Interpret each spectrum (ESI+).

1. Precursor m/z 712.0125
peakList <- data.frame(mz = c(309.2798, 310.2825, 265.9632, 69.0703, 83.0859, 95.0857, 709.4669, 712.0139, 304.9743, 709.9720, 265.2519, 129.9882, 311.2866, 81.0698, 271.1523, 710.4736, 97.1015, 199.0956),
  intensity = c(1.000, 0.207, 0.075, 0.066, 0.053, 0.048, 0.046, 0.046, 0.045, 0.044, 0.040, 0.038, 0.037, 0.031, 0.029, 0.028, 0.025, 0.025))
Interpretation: Small ions: 83.0859 C6H11+, 69.0703 C5H9+. Retention time: 26.4 min.

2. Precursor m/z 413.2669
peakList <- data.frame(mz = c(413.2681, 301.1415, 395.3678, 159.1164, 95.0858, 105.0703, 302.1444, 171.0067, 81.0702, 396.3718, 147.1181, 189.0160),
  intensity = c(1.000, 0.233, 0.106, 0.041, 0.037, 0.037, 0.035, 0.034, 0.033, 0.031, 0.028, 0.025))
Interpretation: Tentatively Dioctyl Phthalate, CCCCCCCCOC(=O)c1ccccc1C(=O)OCCCCCCCC or a related isomer (C24H38O4, [M+Na]+). Class: Benzene and substituted derivatives. Retention time: 20.8 min.
Annotated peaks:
  413.2681: C24H38NaO4+ (precursor)
  301.1415: C16H22NaO4+
  189.0160: C8H6NaO4+
  159.1164: C12H15+
  105.0703: C8H9+
  95.0858: C7H11+
  81.0702: C6H9+
Ranked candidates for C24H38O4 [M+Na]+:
  Dioctyl Phthalate, CCCCCCCCOC(=O)c1ccccc1C(=O)OCCCCCCCC 48%
  Diisooctyl phthalate, CC(C)CCCCCOC(=O)c1ccccc1C(=O)OCCCCCC(C)C 13%
  CCCCCCC(C)OC(=O)c1ccccc1C(=O)OC(C)CCCCCC 5%
  2-O-(2-ethylhexyl) 1-O-octyl benzene-1,2-dicarboxylate, CCCCCCCCOC(=O)c1ccccc1C(=O)OCC(CC)CCCC 4%
  not listed 30%

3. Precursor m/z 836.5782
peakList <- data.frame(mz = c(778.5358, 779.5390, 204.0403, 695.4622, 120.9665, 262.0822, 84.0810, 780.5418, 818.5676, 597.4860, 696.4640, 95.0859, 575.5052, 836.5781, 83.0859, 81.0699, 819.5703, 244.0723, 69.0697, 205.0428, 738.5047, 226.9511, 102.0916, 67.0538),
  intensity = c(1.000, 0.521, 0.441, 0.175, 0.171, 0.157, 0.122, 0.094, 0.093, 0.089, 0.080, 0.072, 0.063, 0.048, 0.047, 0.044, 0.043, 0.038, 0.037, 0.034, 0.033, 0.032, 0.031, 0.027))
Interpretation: Tentative composition C45H84NNaO9P+. Retention time: 20.7 min.
Annotated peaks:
  836.5781: C45H84NNaO9P+ (precursor)
  818.5676: C45H82NNaO8P+
  575.5052: C37H67O4+
  262.0822: C8H18NNaO5P+
  204.0403: C5H12NNaO4P+
  95.0859: C7H11+
  84.0810: C5H10N+
  83.0859: C6H11+
  81.0699: C6H9+
Ranked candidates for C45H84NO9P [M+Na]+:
  CCCCCC=CCC=CCCCCCCCC(=O)OC(COC(=O)CCCCCCCCCCCCCCC)COP(=O)(O)OCCNC(=O)CCCCC 30%
  CCCCCCCCC=CCCCCCCCC(=O)OCC(COP(=O)(O)OCCNC(=O)CCCCC)OC(=O)CCCCC=CCCCCCCCCC 5%
  CCCCC=CCCCCCCCC(=O)OCC(COP(=O)(O)OCCNC(=O)CCCCC)OC(=O)CCCCCCCCCC=CCCCCCCCC 4%
  not listed 61%

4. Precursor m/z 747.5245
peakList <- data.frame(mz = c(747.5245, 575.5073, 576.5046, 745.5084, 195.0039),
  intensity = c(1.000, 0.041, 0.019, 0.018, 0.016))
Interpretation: Tentative composition C38H76NaO12+. Another ion of the same compound would help confirm this. Retention time: 21.1 min.

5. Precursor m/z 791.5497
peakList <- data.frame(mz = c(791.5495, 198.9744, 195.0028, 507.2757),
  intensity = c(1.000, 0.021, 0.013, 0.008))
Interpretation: Tentative composition C40H80NaO13+. Another ion of the same compound would help confirm this. Retention time: 21.1 min.

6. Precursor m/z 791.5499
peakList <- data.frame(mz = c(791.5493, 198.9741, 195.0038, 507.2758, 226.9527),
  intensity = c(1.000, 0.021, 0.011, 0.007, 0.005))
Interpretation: Tentative composition C40H80NaO13+. Another ion of the same compound would help confirm this. Retention time: 21.2 min.

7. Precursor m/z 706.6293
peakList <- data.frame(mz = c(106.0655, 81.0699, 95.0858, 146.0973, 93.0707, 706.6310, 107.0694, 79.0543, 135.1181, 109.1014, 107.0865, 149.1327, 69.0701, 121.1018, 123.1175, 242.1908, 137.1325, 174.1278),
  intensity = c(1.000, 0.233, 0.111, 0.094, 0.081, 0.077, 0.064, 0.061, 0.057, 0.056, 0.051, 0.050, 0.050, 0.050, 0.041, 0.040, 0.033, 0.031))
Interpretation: Small ions: 146.0973 C10H12N+, 109.1014 C8H13+, 107.0865 C8H11+, 106.0655 C7H8N+, 95.0858 C7H11+, 93.0707 C7H9+, 81.0699 C6H9+, 79.0543 C6H7+. Retention time: 26.6 min.

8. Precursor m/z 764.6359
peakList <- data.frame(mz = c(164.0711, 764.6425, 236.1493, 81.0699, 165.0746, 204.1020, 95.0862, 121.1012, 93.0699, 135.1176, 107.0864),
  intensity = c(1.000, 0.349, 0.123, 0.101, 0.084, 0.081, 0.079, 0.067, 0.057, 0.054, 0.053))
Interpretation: Small ions: 135.1176 C10H15+, 121.1012 C9H13+, 107.0864 C8H11+, 95.0862 C7H11+, 93.0699 C7H9+, 81.0699 C6H9+. Retention time: 24.3 min.

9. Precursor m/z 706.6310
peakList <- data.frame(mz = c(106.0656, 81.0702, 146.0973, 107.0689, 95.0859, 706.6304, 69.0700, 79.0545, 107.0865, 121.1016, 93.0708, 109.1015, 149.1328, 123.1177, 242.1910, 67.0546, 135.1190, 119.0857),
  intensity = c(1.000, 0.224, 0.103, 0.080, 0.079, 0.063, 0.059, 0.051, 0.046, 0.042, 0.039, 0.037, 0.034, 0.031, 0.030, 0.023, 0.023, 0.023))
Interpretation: Small ions: 146.0973 C10H12N+, 106.0656 C7H8N+, 95.0859 C7H11+, 81.0702 C6H9+, 79.0545 C6H7+, 69.0700 C5H9+. Retention time: 26.6 min.

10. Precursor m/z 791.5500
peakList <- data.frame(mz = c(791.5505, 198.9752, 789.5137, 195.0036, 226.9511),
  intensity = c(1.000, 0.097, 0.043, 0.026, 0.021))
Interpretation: Tentative composition C40H80NaO13+. Another ion of the same compound would help confirm this. Retention time: 21.2 min.

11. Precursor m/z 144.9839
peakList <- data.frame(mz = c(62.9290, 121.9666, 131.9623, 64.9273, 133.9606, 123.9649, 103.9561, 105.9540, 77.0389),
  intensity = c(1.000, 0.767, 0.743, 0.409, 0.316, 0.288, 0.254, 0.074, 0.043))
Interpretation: Likely inorganic or metal-containing ion. Retention time: 23.1 min.

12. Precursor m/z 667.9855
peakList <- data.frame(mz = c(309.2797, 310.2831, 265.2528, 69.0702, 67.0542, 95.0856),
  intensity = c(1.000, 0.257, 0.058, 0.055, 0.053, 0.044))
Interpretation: Small ions: 69.0702 C5H9+, 67.0542 C5H7+. Retention time: 26.0 min.

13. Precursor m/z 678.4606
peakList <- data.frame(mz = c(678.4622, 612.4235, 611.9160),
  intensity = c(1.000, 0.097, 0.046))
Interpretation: Tentative composition C39H60N5O5+. This scan alone may not settle the call. Retention time: 23.3 min.
Annotated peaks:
  678.4622: C39H60N5O5+ (precursor)
  612.4235: C35H56N4O5+•

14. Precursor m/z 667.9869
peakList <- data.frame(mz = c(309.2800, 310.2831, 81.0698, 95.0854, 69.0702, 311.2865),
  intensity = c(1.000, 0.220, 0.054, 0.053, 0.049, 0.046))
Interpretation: Small ions: 95.0854 C7H11+, 81.0698 C6H9+. Retention time: 26.0 min.

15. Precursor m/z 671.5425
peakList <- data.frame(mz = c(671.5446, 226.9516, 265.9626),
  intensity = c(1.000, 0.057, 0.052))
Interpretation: Likely inorganic or metal-containing ion. This scan alone may not settle the call. Retention time: 23.7 min.

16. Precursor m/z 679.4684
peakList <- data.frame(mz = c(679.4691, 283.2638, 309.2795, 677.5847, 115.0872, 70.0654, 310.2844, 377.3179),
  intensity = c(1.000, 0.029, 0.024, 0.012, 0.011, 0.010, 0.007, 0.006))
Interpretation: Small ions: 115.0872 C5H11N2O+, 70.0654 C4H8N+. Possible markers: 70.0654 (proline immonium). Retention time: 26.2 min.

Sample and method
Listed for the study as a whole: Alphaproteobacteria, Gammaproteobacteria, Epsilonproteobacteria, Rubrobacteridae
Acquired on: maXis
Study design: Sixty difficult-to-grow marine and terrestrial bacterial strains from four phyla were cultivated and their intracellular metabolomes profiled by LC-MS/MS. The aim was to compare metabolic potential across strains and phyla and pre-select promising producers of novel natural products. The design has one extract per strain and no treatment groups.
Run details: method: C18 reversed phase, positive ESI, maXis QToF; material: bacterial cells; extract: acetone extract of biomass
Study: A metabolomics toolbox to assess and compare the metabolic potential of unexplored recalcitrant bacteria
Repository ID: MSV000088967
